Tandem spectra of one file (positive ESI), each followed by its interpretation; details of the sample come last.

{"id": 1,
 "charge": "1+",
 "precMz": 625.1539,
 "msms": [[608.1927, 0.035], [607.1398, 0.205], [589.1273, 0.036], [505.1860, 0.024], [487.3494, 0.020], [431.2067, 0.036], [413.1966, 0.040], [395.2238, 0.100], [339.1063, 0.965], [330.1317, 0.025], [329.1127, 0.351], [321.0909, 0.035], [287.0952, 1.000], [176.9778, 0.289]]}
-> Ion formula probably C31H29O14+. This scan alone may not settle the call. Eluted at 3268 s. CE 35.

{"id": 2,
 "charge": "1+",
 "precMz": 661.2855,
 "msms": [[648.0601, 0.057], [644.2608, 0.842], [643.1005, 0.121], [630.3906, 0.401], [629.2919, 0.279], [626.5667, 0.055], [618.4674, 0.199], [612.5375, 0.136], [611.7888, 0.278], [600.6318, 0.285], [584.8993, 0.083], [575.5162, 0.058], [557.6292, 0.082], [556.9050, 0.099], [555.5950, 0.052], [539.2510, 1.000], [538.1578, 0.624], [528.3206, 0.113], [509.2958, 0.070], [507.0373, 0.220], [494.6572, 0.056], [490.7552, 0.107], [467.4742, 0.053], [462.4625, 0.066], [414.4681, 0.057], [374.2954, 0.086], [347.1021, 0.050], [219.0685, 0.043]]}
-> Candidate ion formulas, none certain: C33H42N4NaO9+ (score 0.97, explains 38%). Top candidate: [M+Na]+ of C33H42N4O9. Under C33H42N4NaO9+: fragment formulas: 644.2608 C33H39N3NaO9+, 347.1021 C20H15N2O4+. Mass differences fit NH3 to 644.2608. Eluted at 3274 s. CE 35.

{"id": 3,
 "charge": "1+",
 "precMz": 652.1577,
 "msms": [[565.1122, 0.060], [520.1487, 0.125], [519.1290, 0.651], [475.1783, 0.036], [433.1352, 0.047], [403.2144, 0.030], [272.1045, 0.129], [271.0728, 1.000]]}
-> Ion formula probably C29H31O17+. What was isolated is the M+1 isotope of that ion. Eluted at 3286 s. CE 35.

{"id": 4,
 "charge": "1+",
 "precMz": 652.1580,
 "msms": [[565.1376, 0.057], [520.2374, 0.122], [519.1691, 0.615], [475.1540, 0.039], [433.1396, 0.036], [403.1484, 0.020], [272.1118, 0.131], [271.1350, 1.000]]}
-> The ion is C29H31O17+. What was isolated is the M+1 isotope of that ion. Eluted at 3287 s. CE 35.

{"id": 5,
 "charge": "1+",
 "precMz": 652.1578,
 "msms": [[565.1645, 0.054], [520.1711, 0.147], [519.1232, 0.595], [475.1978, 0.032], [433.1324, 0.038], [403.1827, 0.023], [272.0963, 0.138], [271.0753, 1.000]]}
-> The ion is C29H31O17+. What was isolated is the M+1 isotope of that ion. Eluted at 3289 s. CE 35.

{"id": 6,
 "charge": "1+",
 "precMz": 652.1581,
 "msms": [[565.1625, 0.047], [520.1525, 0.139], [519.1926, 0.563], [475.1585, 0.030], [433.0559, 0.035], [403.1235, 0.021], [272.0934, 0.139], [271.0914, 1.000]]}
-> The ion is C29H31O17+. What was isolated is the M+1 isotope of that ion. Eluted at 3291 s. CE 35.

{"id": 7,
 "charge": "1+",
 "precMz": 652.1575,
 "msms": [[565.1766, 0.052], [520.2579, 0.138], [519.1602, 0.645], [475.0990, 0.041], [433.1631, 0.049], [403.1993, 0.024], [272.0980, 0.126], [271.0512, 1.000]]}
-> Ion formula probably C29H31O17+. What was isolated is the M+1 isotope of that ion. Eluted at 3294 s. CE 35.

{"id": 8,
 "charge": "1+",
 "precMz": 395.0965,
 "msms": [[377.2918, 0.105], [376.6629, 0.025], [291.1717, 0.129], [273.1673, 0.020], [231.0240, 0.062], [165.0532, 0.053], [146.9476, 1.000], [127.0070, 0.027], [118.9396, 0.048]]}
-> Candidate ion formulas, none certain: C12H20N4O9P+ (score 0.16, explains 54%). Eluted at 3336 s. CE 35.

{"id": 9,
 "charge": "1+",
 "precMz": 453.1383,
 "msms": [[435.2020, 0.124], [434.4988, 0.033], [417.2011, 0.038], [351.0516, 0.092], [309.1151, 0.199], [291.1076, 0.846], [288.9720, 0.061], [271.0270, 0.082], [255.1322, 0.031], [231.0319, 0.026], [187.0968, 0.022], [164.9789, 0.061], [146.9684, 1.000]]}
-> Candidate ion formulas, none certain: C16H30NaO11S+ (score 0.30, explains 71%). Eluted at 3347 s. CE 35.

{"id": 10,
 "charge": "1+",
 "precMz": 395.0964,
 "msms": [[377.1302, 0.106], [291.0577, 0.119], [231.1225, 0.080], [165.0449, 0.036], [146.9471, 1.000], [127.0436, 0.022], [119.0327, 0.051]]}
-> Candidate ion formulas, none certain: C12H20N4O9P+ (score 0.64, explains 75%). Top candidate: [M+H]+ of C12H19N4O9P. Eluted at 3377 s. CE 35.

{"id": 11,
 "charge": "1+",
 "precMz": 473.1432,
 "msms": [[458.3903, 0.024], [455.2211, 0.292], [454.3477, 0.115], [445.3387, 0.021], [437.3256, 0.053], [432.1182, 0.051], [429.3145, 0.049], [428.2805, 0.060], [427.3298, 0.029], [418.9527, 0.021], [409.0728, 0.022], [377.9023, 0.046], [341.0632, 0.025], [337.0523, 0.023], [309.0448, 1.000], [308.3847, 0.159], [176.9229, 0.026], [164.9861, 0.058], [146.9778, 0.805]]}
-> Candidate ion formulas, none certain: C26H22FN4O2S+ (score 0.18, explains 45%). Eluted at 3422 s. CE 35.

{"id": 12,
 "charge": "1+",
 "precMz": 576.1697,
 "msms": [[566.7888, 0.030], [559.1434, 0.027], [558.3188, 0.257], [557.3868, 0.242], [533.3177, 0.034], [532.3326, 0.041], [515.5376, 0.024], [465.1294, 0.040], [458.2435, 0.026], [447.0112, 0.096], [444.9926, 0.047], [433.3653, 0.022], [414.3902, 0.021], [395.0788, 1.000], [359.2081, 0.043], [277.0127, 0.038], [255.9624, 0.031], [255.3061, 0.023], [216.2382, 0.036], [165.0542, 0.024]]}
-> Candidate ion formulas, none certain: C27H30NO13+ (score 0.17, explains 34%). Eluted at 3451 s. CE 35.

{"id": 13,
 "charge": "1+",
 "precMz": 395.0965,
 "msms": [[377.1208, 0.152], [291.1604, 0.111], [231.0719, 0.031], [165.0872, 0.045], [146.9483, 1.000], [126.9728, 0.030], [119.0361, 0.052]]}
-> Candidate ion formulas, none certain: C12H20N4O9P+ (score 0.10, explains 66%). Eluted at 3458 s. CE 35.

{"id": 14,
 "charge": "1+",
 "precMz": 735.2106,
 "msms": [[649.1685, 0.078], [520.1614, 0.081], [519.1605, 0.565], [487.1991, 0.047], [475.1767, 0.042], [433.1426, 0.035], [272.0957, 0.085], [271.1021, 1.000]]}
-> Candidate ion formulas, none certain: C30H43N2O15S2+ (score 0.11, explains 96%). Eluted at 3485 s. CE 35.

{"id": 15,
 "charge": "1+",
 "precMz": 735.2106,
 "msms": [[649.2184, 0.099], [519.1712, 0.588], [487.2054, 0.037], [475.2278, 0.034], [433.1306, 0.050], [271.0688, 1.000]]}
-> Candidate ion formulas, none certain: C30H43N2O15S2+ (score 0.13, explains 90%). Eluted at 3486 s. CE 35.

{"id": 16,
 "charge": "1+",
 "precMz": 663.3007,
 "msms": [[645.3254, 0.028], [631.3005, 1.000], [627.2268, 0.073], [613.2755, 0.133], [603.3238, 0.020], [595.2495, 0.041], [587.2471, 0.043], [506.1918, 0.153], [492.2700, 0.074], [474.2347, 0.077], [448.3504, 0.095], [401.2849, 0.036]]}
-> No annotation. Eluted at 3497 s. CE 35.

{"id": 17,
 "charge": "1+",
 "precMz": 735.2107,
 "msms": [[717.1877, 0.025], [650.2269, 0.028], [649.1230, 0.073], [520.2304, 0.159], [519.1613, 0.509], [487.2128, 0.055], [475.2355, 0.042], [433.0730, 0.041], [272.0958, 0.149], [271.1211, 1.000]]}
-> Candidate ion formulas, none certain: C30H43N2O15S2+ (score 0.13, explains 94%). Eluted at 3503 s. CE 35.

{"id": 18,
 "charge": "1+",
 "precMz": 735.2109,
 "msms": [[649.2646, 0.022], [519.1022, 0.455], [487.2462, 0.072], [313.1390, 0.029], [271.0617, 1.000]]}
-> Candidate ion formulas, none certain: C24H46N2NaO18P2+ (score 0.13, explains 87%). Eluted at 3526 s. CE 35.

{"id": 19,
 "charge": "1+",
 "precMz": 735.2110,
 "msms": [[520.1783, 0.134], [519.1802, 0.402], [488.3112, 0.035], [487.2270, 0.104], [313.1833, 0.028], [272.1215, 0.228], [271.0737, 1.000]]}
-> Candidate ion formulas, none certain: C33H44NaO13S2+ (score 0.29, explains 94%). Eluted at 3533 s. CE 35.

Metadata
Listed for the study as a whole: Petroselinum crispum, blank sample
Mass spectrometer: LTQ-FT (Thermo Fisher Scientific)
Run details: organism: Petroselinum crispum; treatment: cultivation shelf grown, 34S labeled; tissue: shoot; cultivar: Paramount
Project: LC-MS analysis of parsley
